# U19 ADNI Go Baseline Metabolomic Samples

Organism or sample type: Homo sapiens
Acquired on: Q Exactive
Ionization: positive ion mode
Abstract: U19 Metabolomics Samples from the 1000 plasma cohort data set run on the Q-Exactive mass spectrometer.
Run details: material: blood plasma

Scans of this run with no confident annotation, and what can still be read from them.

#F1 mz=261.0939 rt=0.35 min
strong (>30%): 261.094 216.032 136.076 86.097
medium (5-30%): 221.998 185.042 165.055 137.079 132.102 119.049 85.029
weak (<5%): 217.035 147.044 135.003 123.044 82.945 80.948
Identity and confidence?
Small ions: 136.076 C8H10NO+, 123.044 C7H7O2+, 85.029 C4H5O2+. Often a marker: 136.076 (tyrosine immonium); isomers are possible. No confident formula. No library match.

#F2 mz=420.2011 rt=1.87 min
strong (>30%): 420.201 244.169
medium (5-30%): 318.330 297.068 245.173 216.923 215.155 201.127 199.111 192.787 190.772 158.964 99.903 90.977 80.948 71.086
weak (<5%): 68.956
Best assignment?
Losses from the precursor: C6H8O6 to 244.169. Ranked ion formulas (unconfirmed): C22H30NO7+ 0.21. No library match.

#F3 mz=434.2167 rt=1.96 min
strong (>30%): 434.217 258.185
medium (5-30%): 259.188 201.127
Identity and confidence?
Tentatively dextrorphan O-glucuronide, CN1CCC23CCCCC2C1Cc1ccc(OC2OC(C(=O)O)C(O)C(O)C2O)cc13 or a related isomer (C23H31NO7, [M+H]+). Class: Morphinans. Estimated probability 0.68.
Structure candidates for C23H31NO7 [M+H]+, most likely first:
0.68 dextrorphan O-glucuronide, CN1CCC23CCCCC2C1Cc1ccc(OC2OC(C(=O)O)C(O)C(O)C2O)cc13
0.03 C[N+]1(C2OC(C(=O)[O-])C(O)C(O)C2O)CCC23CCCCC2C1Cc1ccc(O)cc13 (in silico)
0.29 not listed
Assigned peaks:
201.127 C14H17O+
258.185 C17H24NO+ (loss of C6H8O6)
434.217 C23H32NO7+ precursor

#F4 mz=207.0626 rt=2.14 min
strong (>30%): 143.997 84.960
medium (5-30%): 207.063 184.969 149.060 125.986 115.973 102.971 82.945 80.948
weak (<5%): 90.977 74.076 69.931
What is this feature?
Best ion formula, uncertain: C9H12NaO4+. Another ion of the same compound would help confirm this. Much of the strong signal is not assigned to this ion.

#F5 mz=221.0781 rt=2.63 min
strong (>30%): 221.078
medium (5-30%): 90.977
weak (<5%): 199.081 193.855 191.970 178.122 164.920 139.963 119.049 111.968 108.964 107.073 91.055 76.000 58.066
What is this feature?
Ion formula C10H14NaO4+; adduct and structure open. Another ion of the same compound would help confirm this.

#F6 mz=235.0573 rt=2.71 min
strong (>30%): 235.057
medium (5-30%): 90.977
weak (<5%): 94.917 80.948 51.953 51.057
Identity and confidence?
Ion formula C10H12NaO5+; adduct and structure open. Another ion of the same compound would help confirm this.

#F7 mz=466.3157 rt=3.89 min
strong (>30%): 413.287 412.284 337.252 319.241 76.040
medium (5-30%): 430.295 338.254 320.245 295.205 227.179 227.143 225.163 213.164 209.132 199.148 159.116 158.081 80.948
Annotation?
Likely glycocholic acid, CC(CCC(=O)NCC(=O)O)C1CCC2C3C(O)CC4CC(O)CCC4(C)C3CC(O)C12C (C26H43NO6, [M+H]+). Class: Steroids and steroid derivatives. Estimated probability 0.86.
Structure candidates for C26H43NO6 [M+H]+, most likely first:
0.86 glycocholic acid, CC(CCC(=O)NCC(=O)O)C1CCC2C3C(O)CC4CC(O)CCC4(C)C3CC(O)C12C
0.14 not listed
Assigned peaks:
76.040 C2H6NO2+
158.081 C7H12NO3+ (*C(C)CCC(=O)NCC(=O)O)
159.116 C12H15+
199.148 C15H19+
209.132 C16H17+
213.164 C16H21+
225.163 C17H21+
227.143 C16H19O+
227.179 C17H23+
319.241 C24H31+ (loss of C2H13NO6)
337.252 C24H33O+ (loss of C2H11NO5)
412.284 C26H38NO3+ (loss of 3 H2O)
430.295 C26H40NO4+ (loss of 2 H2O)

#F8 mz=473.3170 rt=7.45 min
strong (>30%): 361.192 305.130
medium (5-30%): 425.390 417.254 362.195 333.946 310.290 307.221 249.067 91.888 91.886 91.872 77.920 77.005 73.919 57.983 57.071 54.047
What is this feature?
C29H46O3P+; most likely C29H45O3P as [M+H]+. No structure assigned. Class: Benzene and substituted derivatives. Estimated probability 0.90.
Structure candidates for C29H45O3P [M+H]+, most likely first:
0.25 CC(C)(C)c1ccc(OP(C)(=O)Oc2ccc(C(C)(C)C)cc2C(C)(C)C)c(C(C)(C)C)c1
0.14 bis(2,4-ditert-butylphenyl) methyl phosphite, COP(Oc1ccc(C(C)(C)C)cc1C(C)(C)C)Oc1ccc(C(C)(C)C)cc1C(C)(C)C
0.11 Cc1cc(C(C)(C)C)c(OP(O)Oc2ccc(C(C)(C)C)cc2C(C)(C)C)c(C(C)(C)C)c1
0.50 not listed
Assigned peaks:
57.071 C4H9+
249.067 C13H14O3P+
305.130 C17H22O3P+ (loss of C12H24)
361.192 C21H30O3P+ (loss of C8H16)
417.254 C25H38O3P+ (loss of C4H8)
